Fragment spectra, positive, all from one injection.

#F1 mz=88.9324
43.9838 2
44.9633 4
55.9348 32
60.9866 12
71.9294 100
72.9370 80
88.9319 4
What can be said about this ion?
Likely inorganic or metal-containing ion. Estimated probability 0.80.

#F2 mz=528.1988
60.0566 4
72.0813 8 C4H10N+
228.0727 5
287.1036 6
355.1353 3
357.1422 4
422.1702 4
464.1826 6 C25H26N3O6+
468.1713 3
482.1914 32 C25H28N3O7+
492.1746 11 C26H26N3O7+
510.1854 100 C26H28N3O8+
511.1879 4
528.1940 24 precursor
Annotation?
Tentative composition C26H30N3O9+. Estimated probability 0.55.

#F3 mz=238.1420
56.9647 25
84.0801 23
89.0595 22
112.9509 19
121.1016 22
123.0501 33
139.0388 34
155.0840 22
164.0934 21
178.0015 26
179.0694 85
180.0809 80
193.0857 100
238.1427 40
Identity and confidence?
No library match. No confident formula. Fragments with one fitting formula: 139.0388 C7H7O3+, 89.0595 C4H9O2+, 84.0801 C5H10N+. Commonly read as 89.0595 (polyethylene glycol unit), 84.0801 (lysine or pipecolate immonium), though other structures fit.

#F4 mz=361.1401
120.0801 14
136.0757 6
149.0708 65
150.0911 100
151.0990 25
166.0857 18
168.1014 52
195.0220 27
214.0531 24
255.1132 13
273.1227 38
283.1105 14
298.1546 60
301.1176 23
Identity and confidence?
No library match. No confident formula. Neutral losses: C2H4O2 to 301.1176. Fragments with one fitting formula: 150.0911 C9H12NO+, 136.0757 C8H10NO+, 120.0801 C8H10N+.

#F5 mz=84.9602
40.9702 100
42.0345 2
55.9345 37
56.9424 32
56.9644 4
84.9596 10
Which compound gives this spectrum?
Likely inorganic or metal-containing ion. Estimated probability 0.80.

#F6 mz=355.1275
129.1015 6 C6H13N2O+
222.0622 11
279.1096 47 C15H16N2NaO2+
282.0928 8
295.0974 7
301.1080 11
305.2258 6
311.1108 12
312.1154 12
319.1201 9
323.0994 100 C16H16N2NaO4+
324.0969 15
337.1124 8
355.1263 25 precursor
What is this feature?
Likely formula C17H20N2O5 ([M+Na]+, ion C17H20N2NaO5+). Another ion of the same compound would help confirm this. Estimated probability 0.82.

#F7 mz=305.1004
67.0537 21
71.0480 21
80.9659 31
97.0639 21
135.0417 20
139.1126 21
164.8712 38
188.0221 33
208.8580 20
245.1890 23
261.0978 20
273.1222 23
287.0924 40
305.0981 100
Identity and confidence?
Tentative composition C14H18NaO6+.

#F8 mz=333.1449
136.0749 5 C8H10NO+
174.0913 4 C11H12NO+
205.0965 5 C11H13N2O2+
215.1175 4
227.1186 3
231.1142 4
241.0968 22 C14H13N2O2+
255.1127 100 C15H15N2O2+
256.1174 6
273.1213 4
283.1071 24 C16H15N2O3+
301.1169 19 C16H17N2O4+
315.1346 4
333.1427 4 precursor
Best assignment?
Likely formula C17H20N2O5 ([M+H]+, ion C17H21N2O5+). Estimated probability 0.88.

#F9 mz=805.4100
159.0917 4 C10H11N2+
201.1233 3 C9H17N2O3+
316.1272 3
341.1820 5
456.1880 4 C22H26N5O6+
474.1958 4 C21H32NO11+
490.2867 5
561.2259 4 C20H33N8O11+
638.2929 3
656.3020 9 C31H42N7O9+
674.3138 13 C31H44N7O10+
787.4004 3 C37H55N8O11+
788.3903 3
805.4058 100 precursor
What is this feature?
[M+H]+ of C37H56N8O12; a weak lead is CC(C)CC(NC(=O)C(C)NC(=O)C(CO)NC(=O)C(CC(C)C)NC(=O)C(Cc1c[nH]c2ccccc12)NC(=O)C(CCC(=O)O)NC(=O)C(N)CO)C(=O)O or something close to it. Estimated probability 0.51.

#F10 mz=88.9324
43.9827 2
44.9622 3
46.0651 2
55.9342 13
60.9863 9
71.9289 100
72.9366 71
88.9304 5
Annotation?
Likely inorganic or metal-containing ion. Estimated probability 0.80.

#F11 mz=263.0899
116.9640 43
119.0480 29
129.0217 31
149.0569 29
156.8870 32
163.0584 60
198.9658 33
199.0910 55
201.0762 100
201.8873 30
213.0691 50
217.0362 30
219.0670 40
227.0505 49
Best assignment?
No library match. No confident formula.

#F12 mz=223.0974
43.0185 14 C2H3O+
55.0186 16 C3H3O+
79.0543 19 C6H7+
93.0697 12 C7H9+
105.0698 29 C8H9+
107.0856 11 C8H11+
115.0535 12 C9H7+
121.0648 100 C8H9O+
133.0644 27 C9H9O+
135.0810 17 C9H11O+
161.0585 12 C10H9O2+
163.0746 17 C10H11O2+
179.0701 21 C10H11O3+
181.0854 21 C10H13O3+
Best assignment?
Likely formula C12H14O4 ([M+H]+, ion C12H15O4+). Estimated probability 0.75.

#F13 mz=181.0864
43.0178 50 C2H3O+
45.0334 13 C2H5O+
55.0180 61 C3H3O+
77.0391 33 C6H5+
79.0539 30 C6H7+
87.0429 16
91.0531 78
93.0692 78 C7H9+
95.0484 41 C6H7O+
107.0483 27 C7H7O+
115.0536 18 C9H7+
117.0692 17 C9H9+
121.0639 100 C8H9O+
124.0486 19
Best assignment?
Likely formula C10H12O3 ([M+H]+, ion C10H13O3+). Estimated probability 0.79.

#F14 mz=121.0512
43.0293 3
52.0181 7 C3H2N+
60.9869 2
65.0373 2
67.0290 20 C3H3N2+
77.0379 6
79.9420 3
91.0538 3
94.0396 74 C4H4N3+
121.0504 100 precursor
Annotation?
Likely Purine, c1ncc2nc[nH]c2n1 (C5H4N4, [M+H]+). Estimated probability 0.85.
Candidates for C5H4N4 [M+H]+, with the chance of each: Purine, c1ncc2nc[nH]c2n1: 0.85; other: 0.15

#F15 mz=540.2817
60.0445 15 C2H6NO+
85.0280 8 C4H5O2+
271.2028 8
299.2014 12
317.2111 76 C20H29O3+
318.2123 8
323.0997 9
328.2268 7 C21H30NO2+
329.2096 37 C21H29O3+
346.2363 100 C21H32NO3+
347.2346 9
364.2472 80 C21H34NO4+
365.2490 8
540.2800 20 precursor
Annotation?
Tentative composition C27H42NO10+. Estimated probability 0.59.

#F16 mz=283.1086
55.0180 4 C3H3O+
198.0791 9
212.0972 12
213.1016 24 C13H13N2O+
223.0870 4
225.0655 6 C13H9N2O2+
226.0738 35 C13H10N2O2+•
227.1176 14 C14H15N2O+
229.0963 5 C13H13N2O2+
237.1030 4
240.0887 23 C14H12N2O2+•
241.0973 100 C14H13N2O2+
255.1126 27 C15H15N2O2+
283.1062 12 precursor
Annotation?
Ion formula C16H15N2O3+; adduct and structure open. A better scan would help confirm this. Estimated probability 0.96.

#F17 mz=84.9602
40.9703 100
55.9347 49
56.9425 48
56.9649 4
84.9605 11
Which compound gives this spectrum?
Likely inorganic or metal-containing ion. Estimated probability 0.80.

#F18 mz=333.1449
43.0191 8
190.0901 7
205.0968 29 C11H13N2O2+
226.0716 10 C10H12NO5+
229.0957 18
240.0878 8
241.0973 100 C14H13N2O2+
255.1116 28 C15H15N2O2+
273.1227 14 C15H17N2O3+
283.1073 99 C16H15N2O3+
284.1104 7
291.1312 7
301.1172 7 C16H17N2O4+
333.1402 16 precursor
Annotation?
Likely formula C17H20N2O5 ([M+H]+, ion C17H21N2O5+). Estimated probability 0.90.

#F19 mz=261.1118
81.0701 41 C6H9+
83.0491 57 C5H7O+
97.0652 47 C6H9O+
137.0581 38
141.0552 26 C7H9O3+
149.0598 100 C9H9O2+
153.0546 38 C8H9O3+
159.1164 41 C12H15+
173.0984 29
187.1111 35 C13H15O+
201.0904 28 C13H13O2+
215.1081 56
233.1173 34 C14H17O3+
243.1023 54 C15H15O3+
Best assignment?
Tentative composition C15H17O4+. Estimated probability 0.80.

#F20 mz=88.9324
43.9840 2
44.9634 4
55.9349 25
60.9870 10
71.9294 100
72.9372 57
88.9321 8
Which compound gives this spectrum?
Likely inorganic or metal-containing ion. Estimated probability 0.80.

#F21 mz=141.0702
55.9453 3
56.9423 4
67.9352 13
91.0535 4
115.0539 100 C9H7+
141.0698 94 precursor
What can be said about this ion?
Tentative composition C11H9+. Estimated probability 0.88.
Candidates for C11H10O [M+H-H2O]+, with the chance of each: 1-naphthalenemethanol, OCc1cccc2ccccc12: 0.36; 2-naphthalenemethanol, OCc1ccc2ccccc2c1: 0.09; other: 0.55

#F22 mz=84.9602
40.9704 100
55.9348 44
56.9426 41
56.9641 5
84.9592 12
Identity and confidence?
Likely inorganic or metal-containing ion. Estimated probability 0.80.

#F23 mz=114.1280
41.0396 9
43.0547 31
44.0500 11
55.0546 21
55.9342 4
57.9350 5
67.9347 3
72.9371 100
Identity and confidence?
Likely formula C7H15N ([M+H]+, ion C7H16N+). Much of the strong signal is not assigned to this ion.

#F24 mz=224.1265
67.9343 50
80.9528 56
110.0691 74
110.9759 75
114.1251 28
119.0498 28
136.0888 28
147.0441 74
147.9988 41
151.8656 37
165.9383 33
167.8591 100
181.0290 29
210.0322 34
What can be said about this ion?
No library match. No confident formula.

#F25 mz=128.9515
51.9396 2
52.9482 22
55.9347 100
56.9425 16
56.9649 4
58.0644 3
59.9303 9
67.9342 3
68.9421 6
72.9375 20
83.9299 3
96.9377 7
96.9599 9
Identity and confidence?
Likely inorganic or metal-containing ion. Estimated probability 0.80.

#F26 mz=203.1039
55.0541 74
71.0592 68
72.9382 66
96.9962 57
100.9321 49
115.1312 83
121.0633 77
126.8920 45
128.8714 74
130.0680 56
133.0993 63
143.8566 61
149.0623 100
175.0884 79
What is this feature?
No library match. No confident formula. Fragments with one fitting formula: 55.0541 C4H7+.

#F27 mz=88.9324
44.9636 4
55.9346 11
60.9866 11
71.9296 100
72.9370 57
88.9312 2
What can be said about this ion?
Likely inorganic or metal-containing ion. Estimated probability 0.80.

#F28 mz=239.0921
43.0180 5 C2H3O+
55.0185 15 C3H3O+
91.0534 9 C7H7+
93.0706 4 C7H9+
119.0480 5 C8H7O+
123.0803 4 C8H11O+
133.0645 8 C9H9O+
147.0797 12 C10H11O+
165.0538 26 C9H9O3+
175.0733 10
179.0695 82 C10H11O3+
193.0856 100 C11H13O3+
221.0804 4 C12H13O4+
239.0901 4 precursor
Which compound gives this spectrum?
Likely formula C12H14O5 ([M+H]+, ion C12H15O5+). Estimated probability 0.79.
Candidates for C12H14O5 [M+H]+, with the chance of each: 3-carboxy-4-methyl-5-propylene-2-furanpropanoic acid, CC=Cc1oc(CCC(=O)O)c(C(=O)O)c1C: 0.40; 3,4-dimethyl-5-carboxyethyl-2-furanacrylic acid, Cc1c(C=CC(=O)O)oc(CCC(=O)O)c1C: 0.05; other: 0.55

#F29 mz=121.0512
43.0300 2
44.9910 2
52.0191 4 C3H2N+
60.9876 2
67.0294 21 C3H3N2+
77.0379 5
79.9416 1
94.0401 64 C4H4N3+
105.0686 1
121.0506 100 precursor
Best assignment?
Tentatively Purine, c1ncc2nc[nH]c2n1 (C5H4N4, [M+H]+). This spectrum alone may not be enough to confirm it. Estimated probability 0.59.
Candidates for C5H4N4 [M+H]+, with the chance of each: Purine, c1ncc2nc[nH]c2n1: 0.59; other: 0.41

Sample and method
Source: Homo sapiens
MS platform: 6545 Q-TOF LC/MS
Dose: 50 uL injection
Dataset: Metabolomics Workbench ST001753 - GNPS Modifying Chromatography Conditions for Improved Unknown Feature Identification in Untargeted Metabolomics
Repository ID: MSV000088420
